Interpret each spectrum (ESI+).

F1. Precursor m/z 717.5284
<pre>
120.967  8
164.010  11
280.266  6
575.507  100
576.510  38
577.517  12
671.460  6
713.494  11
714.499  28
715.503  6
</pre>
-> Likely the lipid PE 34:2 (C39H74NO8P, [M+H]+). What was isolated is the M+1 isotope of that ion. Elutes at 599 s.

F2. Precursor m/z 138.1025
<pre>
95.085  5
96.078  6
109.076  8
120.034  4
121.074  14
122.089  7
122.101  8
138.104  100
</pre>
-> C7H12N3+; most likely C7H11N3 as [M+H]+. No structure assigned. Elutes at 600 s.

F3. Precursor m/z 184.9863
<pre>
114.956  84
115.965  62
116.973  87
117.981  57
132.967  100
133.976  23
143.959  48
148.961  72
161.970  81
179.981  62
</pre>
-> Reads as inorganic or metal-containing ion. Elutes at 604 s.

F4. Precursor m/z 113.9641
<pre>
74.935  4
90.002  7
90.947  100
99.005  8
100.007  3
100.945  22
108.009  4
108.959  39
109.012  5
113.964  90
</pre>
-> Reads as inorganic or metal-containing ion. Elutes at 604 s.

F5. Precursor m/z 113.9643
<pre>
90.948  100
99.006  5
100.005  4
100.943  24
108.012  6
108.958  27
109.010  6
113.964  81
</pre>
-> Reads as inorganic or metal-containing ion. Elutes at 605 s.

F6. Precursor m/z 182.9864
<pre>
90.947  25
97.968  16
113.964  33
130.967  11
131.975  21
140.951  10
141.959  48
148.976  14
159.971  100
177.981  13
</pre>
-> Reads as inorganic or metal-containing ion. Elutes at 606 s.

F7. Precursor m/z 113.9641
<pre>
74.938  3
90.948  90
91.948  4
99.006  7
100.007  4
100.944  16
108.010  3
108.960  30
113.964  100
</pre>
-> Reads as inorganic or metal-containing ion. Elutes at 607 s.

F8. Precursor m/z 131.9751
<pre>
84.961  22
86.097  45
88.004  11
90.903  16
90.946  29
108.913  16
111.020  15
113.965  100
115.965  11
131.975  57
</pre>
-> Best ion formula, uncertain: C3H2NO3S+. Elutes at 608 s.

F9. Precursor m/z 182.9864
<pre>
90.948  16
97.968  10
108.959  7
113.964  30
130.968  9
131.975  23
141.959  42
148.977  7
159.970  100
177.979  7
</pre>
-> Reads as inorganic or metal-containing ion. Elutes at 608 s.

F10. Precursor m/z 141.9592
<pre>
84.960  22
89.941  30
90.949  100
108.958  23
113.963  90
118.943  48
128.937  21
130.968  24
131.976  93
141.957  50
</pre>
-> Reads as inorganic or metal-containing ion. Elutes at 608 s.

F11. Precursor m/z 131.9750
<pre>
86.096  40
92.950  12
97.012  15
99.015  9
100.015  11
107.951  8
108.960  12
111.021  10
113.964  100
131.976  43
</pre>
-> Likely iron adduct ion: FeC2H6NO2+. This scan alone may not settle the call. Elutes at 609 s.

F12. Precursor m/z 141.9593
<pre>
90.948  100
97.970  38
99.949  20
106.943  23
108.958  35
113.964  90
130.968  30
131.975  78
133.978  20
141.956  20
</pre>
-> Reads as inorganic or metal-containing ion. Elutes at 609 s.

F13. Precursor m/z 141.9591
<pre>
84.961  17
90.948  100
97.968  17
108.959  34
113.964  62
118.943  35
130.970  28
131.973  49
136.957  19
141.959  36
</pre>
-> Reads as inorganic or metal-containing ion. Elutes at 610 s.

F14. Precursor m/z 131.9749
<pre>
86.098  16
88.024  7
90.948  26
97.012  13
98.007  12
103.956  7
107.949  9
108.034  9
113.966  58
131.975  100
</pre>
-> Reads as inorganic or metal-containing ion. This scan alone may not settle the call. Elutes at 610 s.

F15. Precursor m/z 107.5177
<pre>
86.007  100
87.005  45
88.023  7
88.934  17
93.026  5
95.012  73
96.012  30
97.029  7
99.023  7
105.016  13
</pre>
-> Unassigned. Elutes at 611 s.

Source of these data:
Species: Escherichia coli
Acquired on: maXis 4G
Study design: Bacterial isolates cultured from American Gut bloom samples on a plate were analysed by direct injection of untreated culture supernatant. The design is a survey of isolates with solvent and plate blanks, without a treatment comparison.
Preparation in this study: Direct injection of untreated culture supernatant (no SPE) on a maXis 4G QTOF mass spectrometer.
Setting: American Gut bloom isolates
Material: culture supernatant
Method: direct injection, maXis 4G
Extract: untreated, no SPE
Data set: AMG Bloom Attack untreated supernatant
